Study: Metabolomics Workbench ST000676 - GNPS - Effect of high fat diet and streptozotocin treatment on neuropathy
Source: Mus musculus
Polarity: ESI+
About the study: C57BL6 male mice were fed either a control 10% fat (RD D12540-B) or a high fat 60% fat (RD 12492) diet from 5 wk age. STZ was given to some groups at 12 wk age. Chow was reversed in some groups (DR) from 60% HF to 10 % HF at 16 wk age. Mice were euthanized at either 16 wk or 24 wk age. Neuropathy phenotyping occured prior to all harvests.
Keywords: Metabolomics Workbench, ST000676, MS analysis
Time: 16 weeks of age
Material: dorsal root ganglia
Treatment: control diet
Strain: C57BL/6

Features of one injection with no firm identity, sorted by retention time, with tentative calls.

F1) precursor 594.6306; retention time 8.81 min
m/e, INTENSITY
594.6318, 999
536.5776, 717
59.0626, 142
Reads as inorganic or metal-containing ion.

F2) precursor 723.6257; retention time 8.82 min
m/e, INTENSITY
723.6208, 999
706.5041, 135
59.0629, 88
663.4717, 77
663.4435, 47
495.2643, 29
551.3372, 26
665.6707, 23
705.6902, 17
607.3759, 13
The ion is C43H83N2O6+. This ion alone may not settle the call.

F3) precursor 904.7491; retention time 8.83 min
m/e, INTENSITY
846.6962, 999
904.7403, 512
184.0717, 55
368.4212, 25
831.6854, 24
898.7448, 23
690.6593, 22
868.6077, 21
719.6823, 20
Ion formula probably C55H100NO8+. The selected precursor is its M+2 isotope peak.

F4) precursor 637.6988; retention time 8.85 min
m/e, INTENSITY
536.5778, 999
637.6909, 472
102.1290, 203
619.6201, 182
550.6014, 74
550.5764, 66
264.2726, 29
Reads as inorganic or metal-containing ion.

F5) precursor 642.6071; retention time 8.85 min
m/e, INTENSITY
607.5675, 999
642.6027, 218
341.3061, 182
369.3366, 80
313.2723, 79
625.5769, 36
Ion formula probably C39H80NO5+.
Annotated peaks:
313.2723 C19H37O3+
341.3061 C21H41O3+
369.3366 C23H45O3+
607.5675 C39H75O4+
642.6027 precursor

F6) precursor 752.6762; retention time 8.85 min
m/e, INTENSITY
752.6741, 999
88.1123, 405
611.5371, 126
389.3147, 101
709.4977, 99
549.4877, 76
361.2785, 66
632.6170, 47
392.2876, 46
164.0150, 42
Ion formula probably C46H90NO6+.
Annotated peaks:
549.4877 C35H65O4+
752.6741 precursor

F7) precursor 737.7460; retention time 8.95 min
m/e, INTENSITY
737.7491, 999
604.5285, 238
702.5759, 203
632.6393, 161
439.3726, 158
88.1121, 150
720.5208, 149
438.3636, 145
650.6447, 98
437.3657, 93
Low-mass fragments fit 88.1121 C5H14N+. No confident formula. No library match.

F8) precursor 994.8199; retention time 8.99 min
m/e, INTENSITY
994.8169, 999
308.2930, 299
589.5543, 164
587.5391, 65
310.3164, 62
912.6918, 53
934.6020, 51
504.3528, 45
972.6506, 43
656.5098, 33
Ion formula probably C59H113NO8P+. Likely class: Glycerophospholipids.
Annotated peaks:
308.2930 C20H38NO+
587.5391 C39H71O3+
589.5543 C39H73O3+
994.8169 precursor
